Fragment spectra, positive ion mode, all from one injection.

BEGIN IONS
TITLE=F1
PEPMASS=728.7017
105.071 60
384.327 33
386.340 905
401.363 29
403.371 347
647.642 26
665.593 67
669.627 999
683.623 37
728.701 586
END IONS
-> Precursor loses C3H9N to 669.627. Fragments with one fitting formula: 105.071 C8H9+. Observed at 743 s.

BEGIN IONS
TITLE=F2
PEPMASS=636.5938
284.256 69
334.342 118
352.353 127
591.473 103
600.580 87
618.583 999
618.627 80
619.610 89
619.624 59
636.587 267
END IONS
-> Best ion formula, uncertain: C40H78NO4+. Observed at 752 s.
Fragment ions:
- 636.587 = C40H78NO4+ precursor
- 618.583 = C40H76NO3+ (loss of H2O)

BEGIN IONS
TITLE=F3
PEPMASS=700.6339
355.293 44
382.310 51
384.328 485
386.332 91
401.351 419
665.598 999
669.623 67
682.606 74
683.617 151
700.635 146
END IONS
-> Best ion formula, uncertain: C44H82N3O3+. Observed at 748 s.
Fragment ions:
- 700.635 = C44H82N3O3+ precursor
- 683.617 = C44H79N2O3+ (loss of NH3)
- 665.598 = C44H77N2O2+ (loss of H2O + NH3)
- 401.351 = C26H45N2O+
- 384.328 = C26H42NO+

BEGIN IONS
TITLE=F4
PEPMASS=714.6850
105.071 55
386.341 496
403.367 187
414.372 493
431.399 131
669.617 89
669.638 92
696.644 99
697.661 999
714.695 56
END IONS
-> Likely formula C46H84N2O2 ([M+NH4]+, ion C46H88N3O2+). Observed at 786 s.
Chance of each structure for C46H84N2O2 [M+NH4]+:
- 16% CCCCCCCCCCCCCCCCCCCC(=O)NCc1cccc(CNC(=O)CCCCCCCCCCCCCCCCC)c1 (in silico)
- 84% other
Fragment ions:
- 714.695 = C46H88N3O2+ precursor
- 697.661 = C46H85N2O2+ (loss of NH3)
- 431.399 = C28H51N2O+
- 414.372 = C28H48NO+
- 403.367 = C26H47N2O+
- 386.341 = C26H44NO+
- 105.071 = C8H9+

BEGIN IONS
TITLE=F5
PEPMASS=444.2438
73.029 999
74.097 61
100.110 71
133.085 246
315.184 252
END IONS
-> Formula candidates: C18H38NO11+ 0.41. Fragments with one fitting formula: 74.097 C4H12N+, 73.029 C3H5O2+. Observed at 791 s.

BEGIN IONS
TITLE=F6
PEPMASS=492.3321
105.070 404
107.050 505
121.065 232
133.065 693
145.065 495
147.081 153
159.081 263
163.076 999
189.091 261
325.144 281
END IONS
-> Formula candidates: C28H46NO6+ 0.43. Fragments with one fitting formula: 105.070 C8H9+. Observed at 750 s.

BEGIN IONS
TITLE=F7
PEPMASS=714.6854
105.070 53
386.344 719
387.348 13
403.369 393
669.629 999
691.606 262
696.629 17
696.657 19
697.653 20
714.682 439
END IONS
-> Formula candidates: C46H88N3O2+ 0.28. Precursor loses C2H7N to 669.629. Fragments with one fitting formula: 105.070 C8H9+. Observed at 745 s.

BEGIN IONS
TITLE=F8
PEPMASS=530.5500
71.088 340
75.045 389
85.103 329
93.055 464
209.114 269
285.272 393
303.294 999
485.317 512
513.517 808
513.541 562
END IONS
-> Composition C33H72NO3+; not identified further. A better scan would help confirm this. Some main peaks are unassigned, so the spectrum may be mixed. Observed at 753 s.

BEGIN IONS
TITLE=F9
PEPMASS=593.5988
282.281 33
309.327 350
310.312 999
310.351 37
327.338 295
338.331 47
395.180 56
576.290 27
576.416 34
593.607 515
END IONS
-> Formula candidates: C38H77N2O2+ 0.81. If right, neutral C38H76N2O2, [M+H]+. If C38H77N2O2+: assigned ions: 327.338 C20H43N2O+, 310.312 C20H40NO+, 309.327 C20H41N2+. Observed at 771 s.

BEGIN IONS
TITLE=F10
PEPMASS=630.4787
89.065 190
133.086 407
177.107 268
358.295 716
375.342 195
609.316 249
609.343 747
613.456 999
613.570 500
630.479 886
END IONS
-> Precursor loses NH3 to 613.456. Observed at 741 s.

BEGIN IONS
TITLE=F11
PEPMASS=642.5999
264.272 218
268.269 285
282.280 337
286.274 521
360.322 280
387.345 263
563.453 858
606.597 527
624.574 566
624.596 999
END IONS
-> Probably Cer 39:0;O4, C39H79NO5, as [M+H]+. A better scan would help confirm this. Observed at 741 s.
Fragment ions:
- 624.596 = C39H78NO4+ (loss of H2O)
- 387.345 = C23H47O4+
- 286.274 = C17H36NO2+
- 282.280 = C18H36NO+

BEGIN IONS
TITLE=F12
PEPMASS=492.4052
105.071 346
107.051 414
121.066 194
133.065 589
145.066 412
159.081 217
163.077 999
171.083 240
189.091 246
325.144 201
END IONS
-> Formula candidates: C30H54NO4+ 0.68. If right, neutral C30H53NO4, [M+H]+. If C30H54NO4+: main product ions: 189.091 C12H13O2+, 163.077 C10H11O2+, 159.081 C11H11O+, 145.066 C10H9O+, 133.065 C9H9O+, 121.066 C8H9O+, 107.051 C7H7O+, 105.071 C8H9+. Observed at 747 s.

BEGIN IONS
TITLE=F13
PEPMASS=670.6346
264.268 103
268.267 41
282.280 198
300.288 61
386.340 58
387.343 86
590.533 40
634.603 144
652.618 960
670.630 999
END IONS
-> Composition C41H84NO5+; not identified further. A better scan would help confirm this. Observed at 782 s.

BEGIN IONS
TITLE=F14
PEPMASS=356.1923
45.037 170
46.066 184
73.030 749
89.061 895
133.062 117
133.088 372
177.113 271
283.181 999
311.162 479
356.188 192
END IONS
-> Best ion formula, uncertain: C14H30NO9+. Observed at 753 s.
Fragment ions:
- 177.113 = C8H17O4+
- 89.061 = C4H9O2+
- 73.030 = C3H5O2+

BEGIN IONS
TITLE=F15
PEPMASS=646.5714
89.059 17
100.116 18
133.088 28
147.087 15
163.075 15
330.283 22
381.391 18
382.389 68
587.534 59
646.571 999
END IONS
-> Composition C39H77NNaO4+; not identified further. Another ion of the same compound would help confirm this. Observed at 738 s.
Fragment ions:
- 646.571 = C39H77NNaO4+ precursor
- 587.534 = C37H72NaO3+ (loss of C2H5NO)
- 330.283 = C22H36NO+
- 163.075 = C10H11O2+

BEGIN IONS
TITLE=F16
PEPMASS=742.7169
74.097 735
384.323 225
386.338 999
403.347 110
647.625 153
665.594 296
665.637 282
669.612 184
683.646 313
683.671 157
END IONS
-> Precursor loses C3H9N to 683.646. Fragments with one fitting formula: 74.097 C4H12N+. Observed at 743 s.

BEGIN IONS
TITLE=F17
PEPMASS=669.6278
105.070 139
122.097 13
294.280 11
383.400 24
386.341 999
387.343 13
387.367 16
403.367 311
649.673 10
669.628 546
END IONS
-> Tentatively CCCCCCCCCCCCCCCCCC(=O)NCc1cccc(CNC(=O)CCCCCCCCCCCCCCCCC)c1 or a related isomer (C44H80N2O2, [M+H]+). Observed at 745 s.
Chance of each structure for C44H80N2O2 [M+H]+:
- 60% CCCCCCCCCCCCCCCCCC(=O)NCc1cccc(CNC(=O)CCCCCCCCCCCCCCCCC)c1
- 40% other
Fragment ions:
- 669.628 = C44H81N2O2+ precursor
- 403.367 = C26H47N2O+
- 386.341 = C26H44NO+
- 105.070 = C8H9+

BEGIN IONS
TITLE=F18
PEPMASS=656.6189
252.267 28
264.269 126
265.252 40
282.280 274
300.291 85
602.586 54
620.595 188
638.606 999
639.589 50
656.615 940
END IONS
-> A weak lead: Cer 40:0;O4, C40H81NO5, [M+H]+. Observed at 761 s.
Fragment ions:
- 656.615 = C40H82NO5+ precursor
- 639.589 = C40H79O5+ (loss of NH3)
- 638.606 = C40H80NO4+ (loss of H2O)
- 620.595 = C40H78NO3+ (loss of 2 H2O)
- 602.586 = C40H76NO2+ (loss of 3 H2O)
- 300.291 = C18H38NO2+
- 282.280 = C18H36NO+
- 265.252 = C18H33O+
- 264.269 = C18H34N+

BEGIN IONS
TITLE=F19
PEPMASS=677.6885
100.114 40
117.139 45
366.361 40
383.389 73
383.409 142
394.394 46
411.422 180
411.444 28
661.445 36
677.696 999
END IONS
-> Likely formula C44H88N2O2 ([M+H]+, ion C44H89N2O2+). Likely class: Fatty Acyls. A better scan would help confirm this. Observed at 790 s.
Chance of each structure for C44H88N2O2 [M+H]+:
- 12% CCCCCCCCCCCCCCCCCCCC(=O)NCCCCCCNC(=O)CCCCCCCCCCCCCCCCC (in silico)
- 88% other
Fragment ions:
- 677.696 = C44H89N2O2+ precursor
- 411.422 = C27H55O2+
- 383.389 = C25H51O2+
- 117.139 = C6H17N2+
- 100.114 = C6H14N+

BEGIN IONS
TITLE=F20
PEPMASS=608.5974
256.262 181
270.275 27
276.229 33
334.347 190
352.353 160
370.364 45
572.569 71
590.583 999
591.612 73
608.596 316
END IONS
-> Likely formula C39H77NO3 ([M+H]+, ion C39H78NO3+). Likely class: Sphingolipids. A better scan would help confirm this. Observed at 743 s.
Fragment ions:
- 608.596 = C39H78NO3+ precursor
- 590.583 = C39H76NO2+ (loss of H2O)
- 334.347 = C23H44N+

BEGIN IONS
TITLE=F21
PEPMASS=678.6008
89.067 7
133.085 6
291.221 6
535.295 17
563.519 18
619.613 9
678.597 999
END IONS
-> Composition C40H81NNaO5+; not identified further. Another ion of the same compound would help confirm this. Observed at 759 s.

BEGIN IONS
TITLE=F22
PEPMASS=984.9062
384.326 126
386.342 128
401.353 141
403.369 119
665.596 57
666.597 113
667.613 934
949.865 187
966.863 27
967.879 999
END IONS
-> Precursor loses NH3 to 967.879, H2O + NH3 to 949.865. Observed at 759 s.

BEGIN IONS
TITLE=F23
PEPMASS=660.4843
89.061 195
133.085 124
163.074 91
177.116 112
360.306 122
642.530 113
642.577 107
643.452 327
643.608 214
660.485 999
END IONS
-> Fragments with one fitting formula: 89.061 C4H9O2+. Observed at 793 s.

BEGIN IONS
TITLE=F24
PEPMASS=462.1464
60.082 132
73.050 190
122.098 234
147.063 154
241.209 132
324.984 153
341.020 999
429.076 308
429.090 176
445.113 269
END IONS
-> Reads as siloxane background ion. A better scan would help confirm this. Observed at 783 s.

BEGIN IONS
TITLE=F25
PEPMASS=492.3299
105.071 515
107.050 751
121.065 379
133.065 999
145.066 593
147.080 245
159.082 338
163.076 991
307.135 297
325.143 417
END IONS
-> Fragments with one fitting formula: 105.071 C8H9+. Observed at 790 s.

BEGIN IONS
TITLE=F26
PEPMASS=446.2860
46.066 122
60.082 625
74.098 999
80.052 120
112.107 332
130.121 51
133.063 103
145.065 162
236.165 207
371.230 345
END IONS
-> Fragments with one fitting formula: 74.098 C4H12N+, 60.082 C3H10N+, 46.066 C2H8N+. Observed at 750 s.

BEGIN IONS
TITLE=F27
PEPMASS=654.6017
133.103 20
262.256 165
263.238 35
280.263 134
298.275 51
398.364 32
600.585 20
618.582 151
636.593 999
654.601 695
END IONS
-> A weak lead: Cer 40:1;O4, C40H79NO5, [M+H]+. Observed at 739 s.
Fragment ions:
- 654.601 = C40H80NO5+ precursor
- 636.593 = C40H78NO4+ (loss of H2O)
- 618.582 = C40H76NO3+ (loss of 2 H2O)
- 298.275 = C18H36NO2+
- 280.263 = C18H34NO+
- 262.256 = C18H32N+

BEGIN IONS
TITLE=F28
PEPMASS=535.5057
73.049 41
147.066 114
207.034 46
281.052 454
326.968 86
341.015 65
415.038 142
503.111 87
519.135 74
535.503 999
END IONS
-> Reads as siloxane background ion. Observed at 753 s.

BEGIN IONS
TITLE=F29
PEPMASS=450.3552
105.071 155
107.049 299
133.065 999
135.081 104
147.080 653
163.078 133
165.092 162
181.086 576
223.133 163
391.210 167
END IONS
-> Best ion formula, uncertain: C27H48NO4+. Observed at 753 s.
Fragment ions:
- 223.133 = C13H19O3+
- 181.086 = C10H13O3+
- 165.092 = C10H13O2+
- 147.080 = C10H11O+
- 135.081 = C9H11O+
- 133.065 = C9H9O+
- 107.049 = C7H7O+
- 105.071 = C8H9+

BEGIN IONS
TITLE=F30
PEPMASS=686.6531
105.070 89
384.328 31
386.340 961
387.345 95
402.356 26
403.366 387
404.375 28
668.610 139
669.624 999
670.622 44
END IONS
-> Likely formula C44H80N2O2 ([M+NH4]+, ion C44H84N3O2+). Observed at 743 s.
Chance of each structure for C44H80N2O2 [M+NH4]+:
- 48% CCCCCCCCCCCCCCCCCC(=O)NCc1cccc(CNC(=O)CCCCCCCCCCCCCCCCC)c1
- 3% CCCCCCCCCCCCCCCCCC(=O)NCc1ccc(CNC(=O)CCCCCCCCCCCCCCCCC)cc1
- 49% other
Fragment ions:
- 670.622 = C43H80N3O2+ (loss of CH4)
- 403.366 = C26H47N2O+
- 386.340 = C26H44NO+
- 105.070 = C8H9+

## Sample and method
Source given for the study: unidentified soil organisms
Instrument: TripleTOF 5600
Method: positive mode, TripleTOF 5600
Material: soil
Study: Nitrogen deposition soil samples
